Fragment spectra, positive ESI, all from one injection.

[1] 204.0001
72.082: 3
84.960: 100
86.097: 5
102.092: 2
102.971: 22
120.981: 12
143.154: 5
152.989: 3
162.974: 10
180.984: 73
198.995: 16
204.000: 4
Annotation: Reads as inorganic or metal-containing ion. (p = 0.80). Observed at 3.8 min.

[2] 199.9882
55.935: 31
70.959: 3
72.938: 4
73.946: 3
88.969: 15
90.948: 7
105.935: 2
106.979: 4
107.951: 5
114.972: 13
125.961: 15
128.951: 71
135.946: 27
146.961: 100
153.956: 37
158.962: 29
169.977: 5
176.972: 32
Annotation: Reads as inorganic or metal-containing ion. (p = 0.80). Observed at 3.8 min.

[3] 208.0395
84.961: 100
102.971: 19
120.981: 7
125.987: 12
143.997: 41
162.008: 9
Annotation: Likely calcium adduct ion: CaC7H10N3O2+. (p = 0.80). Observed at 3.8 min.

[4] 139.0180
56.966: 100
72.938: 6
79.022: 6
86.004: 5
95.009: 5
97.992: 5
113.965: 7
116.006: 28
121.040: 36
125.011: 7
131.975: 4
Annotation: Likely calcium adduct ion: CaC4H7N2O+. (p = 0.92). Observed at 3.8 min.

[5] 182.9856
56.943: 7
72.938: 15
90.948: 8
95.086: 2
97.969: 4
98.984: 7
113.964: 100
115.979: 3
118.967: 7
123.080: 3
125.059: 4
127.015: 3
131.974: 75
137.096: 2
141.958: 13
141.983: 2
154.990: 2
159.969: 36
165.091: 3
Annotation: Reads as inorganic or metal-containing ion. (p = 0.80). Observed at 3.9 min.

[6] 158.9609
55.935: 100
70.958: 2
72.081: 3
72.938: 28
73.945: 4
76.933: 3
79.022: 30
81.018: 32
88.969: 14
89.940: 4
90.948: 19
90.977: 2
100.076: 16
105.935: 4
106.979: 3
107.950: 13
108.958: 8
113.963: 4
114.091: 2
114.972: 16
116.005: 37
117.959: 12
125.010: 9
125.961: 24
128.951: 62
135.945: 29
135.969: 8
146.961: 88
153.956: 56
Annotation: Reads as inorganic or metal-containing ion. (p = 0.80). Observed at 3.9 min.

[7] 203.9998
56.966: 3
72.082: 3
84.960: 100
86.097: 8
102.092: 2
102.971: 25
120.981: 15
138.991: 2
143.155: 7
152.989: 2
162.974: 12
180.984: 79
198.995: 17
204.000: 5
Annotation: Reads as inorganic or metal-containing ion. (p = 0.80). Observed at 3.9 min.

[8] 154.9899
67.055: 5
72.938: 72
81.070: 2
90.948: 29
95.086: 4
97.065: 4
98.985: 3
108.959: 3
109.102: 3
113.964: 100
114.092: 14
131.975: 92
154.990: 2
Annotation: Reads as inorganic or metal-containing ion. (p = 0.80). Observed at 3.9 min.

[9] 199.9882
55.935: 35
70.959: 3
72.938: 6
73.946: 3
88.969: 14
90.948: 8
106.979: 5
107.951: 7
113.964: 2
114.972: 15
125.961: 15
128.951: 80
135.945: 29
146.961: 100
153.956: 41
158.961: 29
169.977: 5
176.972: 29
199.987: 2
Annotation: Reads as inorganic or metal-containing ion. (p = 0.80). Observed at 3.9 min.

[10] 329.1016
53.965: 1
71.050: 4 <C4H7O+>
81.071: 1
91.054: 1
93.070: 2 <C7H9+>
94.074: 1
97.028: 1
98.985: 29
99.045: 10 <C5H7O2+>
100.048: 5
105.070: 1
107.086: 1 <C8H11+>
121.101: 1
125.096: 1
131.085: 1 <C10H11+>
145.102: 1 <C11H13+>
174.991: 1
176.989: 1
178.974: 1
210.045: 1
240.077: 1
264.872: 1
268.073: 20 <C16H12O4+•>
275.202: 4
296.067: 24 <C17H12O5+•>
312.188: 5
313.070: 8 <C17H13O6+ loss of CH4>
314.079: 10 <C17H14O6+•>
329.101: 100 <C18H17O6+ (precursor)>
Annotation: Likely formula C18H16O6 ([M+H]+, ion C18H17O6+). (p = 0.81). Observed at 3.9 min.
Ranked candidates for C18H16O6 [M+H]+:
  Alnustin, COc1cc2oc(-c3ccccc3)c(OC)c(=O)c2c(O)c1OC, p=7%
  2-(4-hydroxyphenyl)-3,5,6-trimethoxychromen-4-one, COc1ccc2oc(-c3ccc(O)cc3)c(OC)c(=O)c2c1OC, p=4%
  not listed, p=89%

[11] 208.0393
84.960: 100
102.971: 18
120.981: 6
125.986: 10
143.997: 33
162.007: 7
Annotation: Likely calcium adduct ion: CaC7H10N3O2+. (p = 0.80). Observed at 3.9 min.

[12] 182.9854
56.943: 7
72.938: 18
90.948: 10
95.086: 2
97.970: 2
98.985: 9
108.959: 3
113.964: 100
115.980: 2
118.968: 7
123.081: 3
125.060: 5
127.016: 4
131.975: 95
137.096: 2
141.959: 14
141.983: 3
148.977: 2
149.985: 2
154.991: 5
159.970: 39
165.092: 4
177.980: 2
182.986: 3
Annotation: Reads as inorganic or metal-containing ion. (p = 0.80). Observed at 3.9 min.

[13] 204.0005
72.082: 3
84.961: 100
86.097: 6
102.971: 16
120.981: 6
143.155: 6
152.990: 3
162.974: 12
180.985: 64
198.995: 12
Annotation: Reads as inorganic or metal-containing ion. (p = 0.80). Observed at 3.9 min.

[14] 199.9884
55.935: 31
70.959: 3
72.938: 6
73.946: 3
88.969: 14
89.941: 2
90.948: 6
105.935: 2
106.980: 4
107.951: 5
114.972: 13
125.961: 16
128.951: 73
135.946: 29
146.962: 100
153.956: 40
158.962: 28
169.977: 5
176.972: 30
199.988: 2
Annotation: Reads as inorganic or metal-containing ion. (p = 0.80). Observed at 3.9 min.

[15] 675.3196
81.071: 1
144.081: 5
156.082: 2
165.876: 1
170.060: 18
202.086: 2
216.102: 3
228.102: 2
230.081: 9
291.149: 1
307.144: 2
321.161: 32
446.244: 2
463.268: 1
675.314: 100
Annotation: By mass alone: 156.082 C11H10N+, 144.081 C10H10N+. Observed at 3.9 min.

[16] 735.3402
71.050: 1 <C4H7O+>
93.023: 1
93.071: 1 <C7H9+>
98.097: 2 <C6H12N+>
99.045: 2 <C5H7O2+>
107.086: 2 <C8H11+>
109.065: 1 <C7H9O+>
113.927: 1
122.097: 16 <C8H12N+>
124.112: 1
135.105: 1
136.112: 26 <C9H14N+>
144.081: 1 <C10H10N+>
150.092: 2 <C9H12NO+>
199.087: 2 <C12H11N2O+>
200.071: 1 <C12H10NO2+>
208.098: 1
211.254: 1
212.072: 1 <C13H10NO2+>
217.146: 1
291.150: 4 <C19H19N2O+>
307.143: 2
367.166: 14 <C21H23N2O4+>
369.187: 1 <C26H25O2+>
439.198: 2 <C23H27N4O5+>
471.121: 1 <C26H19N2O7+>
578.233: 1
580.208: 5 <C33H30N3O7+>
606.226: 7 <C35H32N3O7+>
647.324: 4 <C39H43N4O5+ loss of C3H4O3>
675.319: 13 <C40H43N4O6+ loss of C2H4O2>
703.313: 18 <C41H43N4O7+ loss of CH4O>
707.341: 9
735.338: 100 <C42H47N4O8+ (precursor)>
Annotation: Ion formula probably C42H47N4O8+. (p = 0.59). Observed at 3.9 min.

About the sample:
Source: Tabernaemontana bovina
Acquired on: Q Exactive
Extract: ethyl acetate (100%)
Material: leaves
Method: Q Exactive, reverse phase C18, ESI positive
Title: sdiv ecometabolomics toydataset
Keywords: ecometabolomics
